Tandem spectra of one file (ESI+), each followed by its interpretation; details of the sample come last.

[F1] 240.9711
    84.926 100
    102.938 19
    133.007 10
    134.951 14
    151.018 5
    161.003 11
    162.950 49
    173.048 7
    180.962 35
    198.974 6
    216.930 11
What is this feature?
Likely inorganic or metal-containing ion. tR 13 s.

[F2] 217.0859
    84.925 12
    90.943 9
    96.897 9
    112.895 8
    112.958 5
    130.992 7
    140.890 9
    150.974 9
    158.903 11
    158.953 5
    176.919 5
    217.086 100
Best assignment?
Best ion formula, uncertain: C13H13O3+. This scan alone may not settle the call. tR 14 s.

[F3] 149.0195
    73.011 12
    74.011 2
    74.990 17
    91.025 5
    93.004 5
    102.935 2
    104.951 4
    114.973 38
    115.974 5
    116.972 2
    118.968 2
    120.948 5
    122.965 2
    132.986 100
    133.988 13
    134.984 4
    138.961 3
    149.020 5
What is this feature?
Likely inorganic or metal-containing ion. tR 35 s.

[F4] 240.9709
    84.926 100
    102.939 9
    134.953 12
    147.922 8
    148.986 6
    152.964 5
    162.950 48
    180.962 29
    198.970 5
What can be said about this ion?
Likely inorganic or metal-containing ion. tR 91 s.

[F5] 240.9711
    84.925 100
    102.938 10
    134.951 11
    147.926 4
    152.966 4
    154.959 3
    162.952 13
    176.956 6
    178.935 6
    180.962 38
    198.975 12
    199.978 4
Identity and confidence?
Likely inorganic or metal-containing ion. tR 195 s.

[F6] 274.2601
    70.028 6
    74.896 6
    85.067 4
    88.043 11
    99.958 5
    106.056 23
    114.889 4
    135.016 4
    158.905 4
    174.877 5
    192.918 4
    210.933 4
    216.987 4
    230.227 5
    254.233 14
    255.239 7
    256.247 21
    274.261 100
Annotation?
Losses from the precursor: H2O to 256.247. Low-mass fragments fit 70.028 C3H4NO+. No formula scored well. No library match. tR 225 s.

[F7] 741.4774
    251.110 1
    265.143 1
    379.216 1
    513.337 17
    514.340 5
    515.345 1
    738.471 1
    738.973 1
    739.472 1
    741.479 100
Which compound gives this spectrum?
Ranked ion formulas (unconfirmed): C40H70O10P+, score 0.21. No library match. tR 242 s.

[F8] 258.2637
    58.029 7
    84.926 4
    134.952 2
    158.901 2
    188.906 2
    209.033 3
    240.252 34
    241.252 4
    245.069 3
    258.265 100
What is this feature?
Losses from the precursor: H2O to 240.252. Low-mass fragments fit 58.029 C2H4NO+. No formula scored well. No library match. tR 290 s.

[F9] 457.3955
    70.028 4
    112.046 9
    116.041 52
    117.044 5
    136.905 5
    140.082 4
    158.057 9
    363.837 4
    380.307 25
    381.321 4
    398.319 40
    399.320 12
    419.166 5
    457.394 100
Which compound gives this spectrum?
Losses from the precursor: C3H9N to 398.319. Low-mass fragments fit 70.028 C3H4NO+. No formula scored well. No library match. tR 302 s.

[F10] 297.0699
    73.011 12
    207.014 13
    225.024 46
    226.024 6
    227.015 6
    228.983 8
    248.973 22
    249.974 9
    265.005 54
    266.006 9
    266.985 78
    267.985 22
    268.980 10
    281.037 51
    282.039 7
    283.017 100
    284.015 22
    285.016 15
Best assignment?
Likely metal adduct ion. tR 386 s.

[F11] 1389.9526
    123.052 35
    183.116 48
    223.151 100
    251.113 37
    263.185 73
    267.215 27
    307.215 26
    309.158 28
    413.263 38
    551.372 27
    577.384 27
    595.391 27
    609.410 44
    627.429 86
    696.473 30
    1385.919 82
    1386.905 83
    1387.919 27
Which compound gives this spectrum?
The ion is C78H133O20+. Much of the strong signal is not assigned to this ion. tR 404 s.

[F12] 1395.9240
    47.981 4
    94.039 3
    123.053 7
    155.084 8
    163.088 4
    184.118 3
    223.161 3
    263.183 5 C13H27O5+
    264.187 4
    279.181 4 C13H27O6+
    289.199 4 C15H29O5+
    312.225 6
    352.285 3
    374.263 4
    628.429 6
    1393.927 5
    1395.920 100 C74H132NaO22+ precursor
What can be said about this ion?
[M+Na]+ of C74H132O22, probably Symplocolide A, COC1CC(O)CC(=O)OC(C(C)C(O)C(C)CCC2CC(OC)CC(C)O2)C(C)C(O)CC(O)C(C)C(OC)CC2CC=CC(CC(OC)CC(O)CC(=O)OC(C(C)C(O)C(C)CCC3CC(OC)CC(C)O3)C(C)C(O)CC(O)C(C)C(OC)CC3CC=CC(C1)O3)O2. Class: Macrolides and analogues. Another ion of the same compound would help confirm this. tR 411 s.

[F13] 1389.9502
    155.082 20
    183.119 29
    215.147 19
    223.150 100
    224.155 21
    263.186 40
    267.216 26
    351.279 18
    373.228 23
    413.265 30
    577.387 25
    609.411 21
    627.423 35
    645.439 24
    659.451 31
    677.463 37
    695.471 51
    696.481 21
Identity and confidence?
The ion is C78H133O20+. Much of the strong signal is not assigned to this ion. tR 438 s.

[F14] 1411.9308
    223.153 2 C10H23O5+
    660.450 1
    717.470 1
    1185.720 1
    1381.913 1 C77H130NaO19+ loss of CH2O
    1409.824 1
    1411.932 100 C78H132NaO20+ precursor
What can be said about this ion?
Best ion formula, uncertain: C78H132NaO20+. tR 438 s.
Structure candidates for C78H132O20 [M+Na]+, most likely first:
Swinholide A, COC1CC(C)OC(CCC(C)C(O)C(C)C2OC(=O)C=CC(C)=CCC(O)CC3C=CCC(CC(OC)C(C)C(O)CC(O)C(C)C(C(C)C(O)C(C)CCC4CC(OC)CC(C)O4)OC(=O)C=CC(C)=CCC(O)CC4C=CCC(CC(OC)C(C)C(O)CC(O)C2C)O4)O3)C1 0.22
COC1CC(C)OC(CCC(C)C(O)C(C)C2OC(=O)C=CC(C)=CCC(O)CC3C=CCC(CC(OC)C(C)C(O)CC(O)C(C)C(O)C(C)C(C(C)CCC4CC(OC)CC(C)O4)OC(=O)C=CC(C)=CCC(O)CC4C=CCC(CC(OC)C(C)C(O)CC(O)C2C)O4)O3)C1 0.05
COC1CC(C)OC(CCC(C)C(O)C(C)C(O)C(C)C2CC(O)C(C)C(OC)CC3CC=CC(CC(O)CC=C(C)C=CC(=O)OC(C(C)CCC4CC(OC)CC(C)O4)C(C)C(O)C(C)C(O)CC(O)C(C)C(OC)CC4CC=CC(CC(O)CC=C(C)C=CC(=O)O2)O4)O3)C1 0.04
COC1CC(C)OC(CCC(C)C2OC(=O)C=CC(C)=CCC(O)CC3C=CCC(CC(OC)C(C)C(O)CC(O)C(C)C(O)C(C)C(C(C)CCC4CC(OC)CC(C)O4)OC(=O)C=CC(C)=CCC(O)CC4C=CCC(CC(OC)C(C)C(O)CC(O)C(C)C(O)C2C)O4)O3)C1 0.04
none of these 0.65

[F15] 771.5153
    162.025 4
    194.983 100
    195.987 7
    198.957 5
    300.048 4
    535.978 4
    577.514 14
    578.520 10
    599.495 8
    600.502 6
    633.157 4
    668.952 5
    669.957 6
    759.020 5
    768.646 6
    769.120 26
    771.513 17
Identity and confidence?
Best ion formula, uncertain: C40H77NaO10P+. tR 461 s.

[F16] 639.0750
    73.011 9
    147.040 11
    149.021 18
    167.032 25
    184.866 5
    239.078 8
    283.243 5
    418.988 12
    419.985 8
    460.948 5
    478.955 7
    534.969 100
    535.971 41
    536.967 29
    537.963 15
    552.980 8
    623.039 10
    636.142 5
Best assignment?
Likely inorganic or metal-containing ion. tR 462 s.

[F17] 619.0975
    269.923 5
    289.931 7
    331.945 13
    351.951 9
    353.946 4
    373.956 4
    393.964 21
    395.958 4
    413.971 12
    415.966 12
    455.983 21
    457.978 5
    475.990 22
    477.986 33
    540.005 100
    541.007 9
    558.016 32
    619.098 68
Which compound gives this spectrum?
Likely inorganic or metal-containing ion. tR 463 s.

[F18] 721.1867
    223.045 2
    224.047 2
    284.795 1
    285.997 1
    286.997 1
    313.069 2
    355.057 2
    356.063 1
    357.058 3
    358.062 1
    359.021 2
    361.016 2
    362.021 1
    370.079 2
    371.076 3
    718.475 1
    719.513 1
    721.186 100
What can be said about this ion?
Ranked ion formulas (unconfirmed): C36H33O16+, score 0.13. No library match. tR 514 s.

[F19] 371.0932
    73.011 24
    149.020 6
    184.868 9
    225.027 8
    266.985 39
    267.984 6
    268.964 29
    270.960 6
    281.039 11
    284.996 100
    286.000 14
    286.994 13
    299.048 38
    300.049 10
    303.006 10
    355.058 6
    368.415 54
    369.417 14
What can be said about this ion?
Probably not a sample metabolite as such: iron adduct ion, FeC14H23N2O6+. tR 547 s.

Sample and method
Organism or sample type: Rivulariaceae (cyanobacteria)
Instrument: maXis
Run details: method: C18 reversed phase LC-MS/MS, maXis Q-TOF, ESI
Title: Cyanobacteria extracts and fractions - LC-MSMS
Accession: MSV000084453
